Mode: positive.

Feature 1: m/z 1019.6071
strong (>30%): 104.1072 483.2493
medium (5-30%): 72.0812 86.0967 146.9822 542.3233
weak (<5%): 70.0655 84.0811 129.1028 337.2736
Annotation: Low-mass fragments fit 104.1072 C5H14NO+, 86.0967 C5H12N+, 72.0812 C4H10N+. Possible markers: 104.1072 (choline), 86.0967 (leucine or isoleucine immonium). RT = 360 s

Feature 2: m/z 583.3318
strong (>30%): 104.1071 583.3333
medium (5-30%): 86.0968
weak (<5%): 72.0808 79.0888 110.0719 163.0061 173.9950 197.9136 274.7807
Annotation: Low-mass fragments fit 104.1071 C5H14NO+, 86.0968 C5H12N+, 72.0808 C4H10N+. Possible markers: 104.1071 (choline), 86.0968 (leucine or isoleucine immonium). RT = 342 s

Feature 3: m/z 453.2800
strong (>30%): 70.0655 [C4H8N+] 72.0812 [C4H10N+] 84.0810 [C5H10N+] 86.0966 [C5H12N+] 110.0715 [C5H8N3+] 129.1024 209.1038 [C9H13N4O2+]
medium (5-30%): 84.0446 [C4H6NO+] 136.0760 [C8H10NO+] 181.1093 [C8H13N4O+]
Annotation: Ion C21H37N6O5+, likely [M+H]+ of C21H36N6O5; structure open. Likely class: Polypeptides. Estimated probability 0.89. RT = 133 s

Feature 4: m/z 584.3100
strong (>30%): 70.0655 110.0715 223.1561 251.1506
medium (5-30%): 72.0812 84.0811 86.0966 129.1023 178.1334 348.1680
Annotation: Low-mass fragments fit 110.0715 C5H8N3+, 86.0966 C5H12N+, 84.0811 C5H10N+, 72.0812 C4H10N+, 70.0655 C4H8N+. Possible markers: 110.0715 (histidine immonium), 86.0966 (leucine or isoleucine immonium), 84.0811 (lysine or pipecolate immonium). RT = 129 s

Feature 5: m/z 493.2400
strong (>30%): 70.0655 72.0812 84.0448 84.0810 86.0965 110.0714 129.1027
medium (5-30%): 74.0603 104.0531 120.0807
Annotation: Low-mass fragments fit 120.0807 C8H10N+, 110.0714 C5H8N3+, 86.0965 C5H12N+, 84.0810 C5H10N+, 84.0448 C4H6NO+, 74.0603 C3H8NO+, 72.0812 C4H10N+, 70.0655 C4H8N+. Possible markers: 120.0807 (phenylalanine immonium), 110.0714 (histidine immonium), 86.0965 (leucine or isoleucine immonium). RT = 119 s

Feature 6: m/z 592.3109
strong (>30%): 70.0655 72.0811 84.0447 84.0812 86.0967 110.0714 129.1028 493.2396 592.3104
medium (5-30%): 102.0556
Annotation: Low-mass fragments fit 110.0714 C5H8N3+, 102.0556 C4H8NO2+, 86.0967 C5H12N+, 84.0812 C5H10N+, 84.0447 C4H6NO+, 72.0811 C4H10N+, 70.0655 C4H8N+. Possible markers: 110.0714 (histidine immonium), 86.0967 (leucine or isoleucine immonium), 84.0812 (lysine or pipecolate immonium). RT = 128 s

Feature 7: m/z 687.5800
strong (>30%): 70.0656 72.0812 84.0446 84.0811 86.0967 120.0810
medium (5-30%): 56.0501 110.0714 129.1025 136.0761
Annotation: Low-mass fragments fit 136.0761 C8H10NO+, 120.0810 C8H10N+, 110.0714 C5H8N3+, 86.0967 C5H12N+, 84.0811 C5H10N+, 84.0446 C4H6NO+, 72.0812 C4H10N+, 70.0656 C4H8N+, 56.0501 C3H6N+. Possible markers: 136.0761 (tyrosine immonium), 120.0810 (phenylalanine immonium), 110.0714 (histidine immonium). RT = 279 s

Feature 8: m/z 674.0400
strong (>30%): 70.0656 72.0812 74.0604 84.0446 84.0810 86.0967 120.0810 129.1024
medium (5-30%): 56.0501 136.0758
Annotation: Low-mass fragments fit 136.0758 C8H10NO+, 120.0810 C8H10N+, 86.0967 C5H12N+, 84.0810 C5H10N+, 84.0446 C4H6NO+, 74.0604 C3H8NO+, 72.0812 C4H10N+, 70.0656 C4H8N+, 56.0501 C3H6N+. Possible markers: 136.0758 (tyrosine immonium), 120.0810 (phenylalanine immonium), 86.0967 (leucine or isoleucine immonium). RT = 232 s

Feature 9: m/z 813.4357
strong (>30%): 70.0656 [C4H8N+] 86.0967 [C5H12N+] 155.0818 [C7H11N2O2+] 357.2141
medium (5-30%): 72.0812 [C4H10N+] 84.0811 [C5H10N+] 110.0715 [C5H8N3+] 120.0811 [C8H10N+] 226.1193 [C10H16N3O3+] 344.1447
Annotation: Best ion formula, uncertain: C36H61N8O13+. Estimated probability 0.59. RT = 197 s

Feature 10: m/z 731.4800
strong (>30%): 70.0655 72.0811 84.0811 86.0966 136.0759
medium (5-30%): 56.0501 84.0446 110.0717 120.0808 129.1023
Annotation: Low-mass fragments fit 136.0759 C8H10NO+, 120.0808 C8H10N+, 110.0717 C5H8N3+, 86.0966 C5H12N+, 84.0811 C5H10N+, 84.0446 C4H6NO+, 72.0811 C4H10N+, 70.0655 C4H8N+, 56.0501 C3H6N+. Possible markers: 136.0759 (tyrosine immonium), 120.0808 (phenylalanine immonium), 110.0717 (histidine immonium). Tentative formulas, best first: C36H67N4O11+ (score 0.09, explains 94%). RT = 320 s

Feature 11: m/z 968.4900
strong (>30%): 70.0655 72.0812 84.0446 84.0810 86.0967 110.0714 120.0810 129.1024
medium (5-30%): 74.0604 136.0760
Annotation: Low-mass fragments fit 136.0760 C8H10NO+, 120.0810 C8H10N+, 110.0714 C5H8N3+, 86.0967 C5H12N+, 84.0810 C5H10N+, 84.0446 C4H6NO+, 74.0604 C3H8NO+, 72.0812 C4H10N+, 70.0655 C4H8N+. Possible markers: 136.0760 (tyrosine immonium), 120.0810 (phenylalanine immonium), 110.0714 (histidine immonium). RT = 239 s

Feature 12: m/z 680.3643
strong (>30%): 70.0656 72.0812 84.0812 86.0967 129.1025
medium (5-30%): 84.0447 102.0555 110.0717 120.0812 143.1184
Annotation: Low-mass fragments fit 143.1184 C7H15N2O+, 120.0812 C8H10N+, 110.0717 C5H8N3+, 102.0555 C4H8NO2+, 86.0967 C5H12N+, 84.0812 C5H10N+, 84.0447 C4H6NO+, 72.0812 C4H10N+, 70.0656 C4H8N+. Possible markers: 120.0812 (phenylalanine immonium), 110.0717 (histidine immonium), 86.0967 (leucine or isoleucine immonium). RT = 189 s

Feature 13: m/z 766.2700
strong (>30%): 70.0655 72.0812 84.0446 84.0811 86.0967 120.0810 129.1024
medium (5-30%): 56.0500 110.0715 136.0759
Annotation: Low-mass fragments fit 136.0759 C8H10NO+, 120.0810 C8H10N+, 110.0715 C5H8N3+, 86.0967 C5H12N+, 84.0811 C5H10N+, 84.0446 C4H6NO+, 72.0812 C4H10N+, 70.0655 C4H8N+, 56.0500 C3H6N+. Possible markers: 136.0759 (tyrosine immonium), 120.0810 (phenylalanine immonium), 110.0715 (histidine immonium). RT = 276 s

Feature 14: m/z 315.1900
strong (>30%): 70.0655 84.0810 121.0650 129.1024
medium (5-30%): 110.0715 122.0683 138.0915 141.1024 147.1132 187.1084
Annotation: Low-mass fragments fit 147.1132 C6H15N2O2+, 141.1024 C7H13N2O+, 138.0915 C8H12NO+, 121.0650 C8H9O+, 110.0715 C5H8N3+, 84.0810 C5H10N+, 70.0655 C4H8N+. Possible markers: 84.0810 (lysine or pipecolate immonium), 70.0655 (proline immonium). RT = 14 s

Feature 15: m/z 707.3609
strong (>30%): 70.0656 [C4H8N+] 72.0812 [C4H10N+] 86.0967 [C5H12N+] 159.1130 [C7H15N2O2+]
medium (5-30%): 110.0712 [C5H8N3+] 129.1023 173.1283 [C8H17N2O2+] 187.1081 [C8H15N2O3+] 201.1236 [C9H17N2O3+] 279.1349
Annotation: Best ion formula, uncertain: C31H52N6NaO11+. Another ion of the same compound would help confirm this. Estimated probability 0.81. RT = 156 s

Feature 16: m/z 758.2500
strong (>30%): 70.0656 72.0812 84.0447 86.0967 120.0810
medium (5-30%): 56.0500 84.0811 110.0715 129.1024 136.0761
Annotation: Low-mass fragments fit 136.0761 C8H10NO+, 120.0810 C8H10N+, 110.0715 C5H8N3+, 86.0967 C5H12N+, 84.0811 C5H10N+, 84.0447 C4H6NO+, 72.0812 C4H10N+, 70.0656 C4H8N+, 56.0500 C3H6N+. Possible markers: 136.0761 (tyrosine immonium), 120.0810 (phenylalanine immonium), 110.0715 (histidine immonium). RT = 303 s

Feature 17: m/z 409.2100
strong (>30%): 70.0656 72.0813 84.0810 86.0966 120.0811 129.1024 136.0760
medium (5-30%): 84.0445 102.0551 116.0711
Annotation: Low-mass fragments fit 136.0760 C8H10NO+, 120.0811 C8H10N+, 116.0711 C5H10NO2+, 102.0551 C4H8NO2+, 86.0966 C5H12N+, 84.0810 C5H10N+, 84.0445 C4H6NO+, 72.0813 C4H10N+, 70.0656 C4H8N+. Possible markers: 136.0760 (tyrosine immonium), 120.0811 (phenylalanine immonium), 86.0966 (leucine or isoleucine immonium). RT = 42 s

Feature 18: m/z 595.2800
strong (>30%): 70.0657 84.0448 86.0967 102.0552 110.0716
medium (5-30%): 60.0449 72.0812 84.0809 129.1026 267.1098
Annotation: Low-mass fragments fit 110.0716 C5H8N3+, 102.0552 C4H8NO2+, 86.0967 C5H12N+, 84.0809 C5H10N+, 84.0448 C4H6NO+, 72.0812 C4H10N+, 70.0657 C4H8N+, 60.0449 C2H6NO+. Possible markers: 110.0716 (histidine immonium), 86.0967 (leucine or isoleucine immonium), 84.0809 (lysine or pipecolate immonium). Tentative formulas, best first: C28H43N4O8S+ (score 0.09, explains 94%). RT = 124 s

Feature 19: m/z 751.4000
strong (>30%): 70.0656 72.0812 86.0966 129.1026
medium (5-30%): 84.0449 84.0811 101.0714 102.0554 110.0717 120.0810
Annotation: Low-mass fragments fit 120.0810 C8H10N+, 110.0717 C5H8N3+, 102.0554 C4H8NO2+, 101.0714 C4H9N2O+, 86.0966 C5H12N+, 84.0811 C5H10N+, 84.0449 C4H6NO+, 72.0812 C4H10N+, 70.0656 C4H8N+. Possible markers: 120.0810 (phenylalanine immonium), 110.0717 (histidine immonium), 86.0966 (leucine or isoleucine immonium). RT = 177 s

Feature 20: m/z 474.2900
strong (>30%): 70.0656 [C4H8N+] 72.0812 [C4H10N+] 84.0810 [C5H10N+] 86.0967 [C5H12N+] 129.1025
medium (5-30%): 74.0604 [C3H8NO+] 84.0446 [C4H6NO+] 110.0716 [C5H8N3+] 187.1444 [C9H19N2O2+] 226.1190 [C10H16N3O3+]
Annotation: Best ion formula, uncertain: C21H40N5O7+. Estimated probability 0.89. RT = 147 s

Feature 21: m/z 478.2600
strong (>30%): 126.0222 [C2H8NO3S+] 208.0643 [C7H14NO4S+] 335.2369 [C24H31O+] 460.2518 [C26H38NO4S+ (H2O lost)] 478.2632 [precursor]
medium (5-30%): 72.0813 [C4H10N+] 86.0967 [C5H12N+] 227.1436 [C16H19O+] 317.2272 [C24H29+] 353.2474 [C24H33O2+]
Annotation: The ion is C26H40NO5S+. Likely class: Steroids and steroid derivatives. Estimated probability 0.99. RT = 243 s.
Candidates for C26H43NO7S [M+H-2H2O]+, with the chance of each: 7-oxo-taurodeoxycholate, CC(CCC(=O)NCCS(=O)(=O)O)C1CCC2C3C(=O)CC4CC(O)CCC4(C)C3CC(O)C12C, p=12%; not listed, p=88%

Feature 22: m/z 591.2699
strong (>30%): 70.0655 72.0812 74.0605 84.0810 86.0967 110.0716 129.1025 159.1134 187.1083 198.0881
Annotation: Low-mass fragments fit 159.1134 C7H15N2O2+, 110.0716 C5H8N3+, 86.0967 C5H12N+, 84.0810 C5H10N+, 74.0605 C3H8NO+, 72.0812 C4H10N+, 70.0655 C4H8N+. Possible markers: 110.0716 (histidine immonium), 86.0967 (leucine or isoleucine immonium), 84.0810 (lysine or pipecolate immonium). RT = 26 s

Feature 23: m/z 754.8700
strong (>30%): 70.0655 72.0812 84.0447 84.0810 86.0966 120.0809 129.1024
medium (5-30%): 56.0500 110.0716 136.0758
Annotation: Low-mass fragments fit 136.0758 C8H10NO+, 120.0809 C8H10N+, 110.0716 C5H8N3+, 86.0966 C5H12N+, 84.0810 C5H10N+, 84.0447 C4H6NO+, 72.0812 C4H10N+, 70.0655 C4H8N+, 56.0500 C3H6N+. Possible markers: 136.0758 (tyrosine immonium), 120.0809 (phenylalanine immonium), 110.0716 (histidine immonium). RT = 261 s

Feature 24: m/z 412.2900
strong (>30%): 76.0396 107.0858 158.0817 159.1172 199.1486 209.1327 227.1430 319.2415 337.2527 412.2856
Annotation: Low-mass fragments fit 159.1172 C12H15+, 158.0817 C7H12NO3+, 107.0858 C8H11+, 76.0396 C2H6NO2+. RT = 268 s

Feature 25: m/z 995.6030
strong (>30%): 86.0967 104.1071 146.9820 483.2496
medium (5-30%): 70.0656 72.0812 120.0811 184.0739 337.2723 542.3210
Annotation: Low-mass fragments fit 120.0811 C8H10N+, 104.1071 C5H14NO+, 86.0967 C5H12N+, 72.0812 C4H10N+, 70.0656 C4H8N+. Possible markers: 104.1071 (choline). RT = 370 s

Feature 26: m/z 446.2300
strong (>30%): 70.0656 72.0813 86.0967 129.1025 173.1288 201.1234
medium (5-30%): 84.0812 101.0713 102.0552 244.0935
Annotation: Low-mass fragments fit 173.1288 C8H17N2O2+, 102.0552 C4H8NO2+, 101.0713 C4H9N2O+, 86.0967 C5H12N+, 84.0812 C5H10N+, 72.0813 C4H10N+, 70.0656 C4H8N+. Possible markers: 86.0967 (leucine or isoleucine immonium), 84.0812 (lysine or pipecolate immonium), 70.0656 (proline immonium). RT = 61 s

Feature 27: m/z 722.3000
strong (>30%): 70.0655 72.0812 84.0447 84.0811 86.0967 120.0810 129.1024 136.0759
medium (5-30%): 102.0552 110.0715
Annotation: Low-mass fragments fit 136.0759 C8H10NO+, 120.0810 C8H10N+, 110.0715 C5H8N3+, 102.0552 C4H8NO2+, 86.0967 C5H12N+, 84.0811 C5H10N+, 84.0447 C4H6NO+, 72.0812 C4H10N+, 70.0655 C4H8N+. Possible markers: 136.0759 (tyrosine immonium), 120.0810 (phenylalanine immonium), 110.0715 (histidine immonium). RT = 266 s

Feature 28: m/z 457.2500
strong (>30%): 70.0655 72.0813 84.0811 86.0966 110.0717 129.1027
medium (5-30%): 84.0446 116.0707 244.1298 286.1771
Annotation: Best ion formula, uncertain: C20H34N5O7+. The selected precursor is its M+1 isotope peak. Estimated probability 0.65. RT = 44 s

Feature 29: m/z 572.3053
strong (>30%): 70.0655 [C4H8N+] 84.0810 [C5H10N+] 110.0716 [C5H8N3+] 126.0916 [C7H12NO+]
medium (5-30%): 72.0813 [C4H10N+] 86.0966 [C5H12N+] 129.1023 155.0931 [C6H11N4O+] 159.0775 [C6H11N2O3+] 285.1562 [C12H21N4O4+]
Annotation: Ion C24H42N7O9+, likely [M+H]+ of C24H41N7O9; structure open. Likely class: Polypeptides. A better scan would help confirm this. Estimated probability 0.84. RT = 34 s.
Candidates for C24H41N7O9 [M+H]+, with the chance of each: CC(C)CC(N)C(=O)NC(CCC(N)=O)C(=O)NC(CCC(N)=O)C(=O)N1CCCC1C(=O)NC(CO)C(=O)O (in silico), p=15%; not listed, p=85%

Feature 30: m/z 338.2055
strong (>30%): 86.0967 [C5H12N+] 225.1214 [C9H18N2NaO3+] 338.2055 [precursor]
medium (5-30%): 70.0656 [C4H8N+] 72.0812 [C4H10N+] 84.0446 [C4H6NO+] 84.0811 [C5H10N+] 110.0717 [C5H8N3+] 129.1024 154.0842 [C6H13NNaO2+]
Annotation: Ion C15H29N3NaO4+, likely [M+Na]+ of C15H29N3O4; structure open. Estimated probability 0.84. RT = 156 s

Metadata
Source: Mus musculus
Instrument: Q Exactive
Extract: methanol-water (1:1)
Material: duodenum
Method: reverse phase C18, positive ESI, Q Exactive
Dataset: ABX 3D Mouse Plates 1-16
Tags: 3DMouse
Accession: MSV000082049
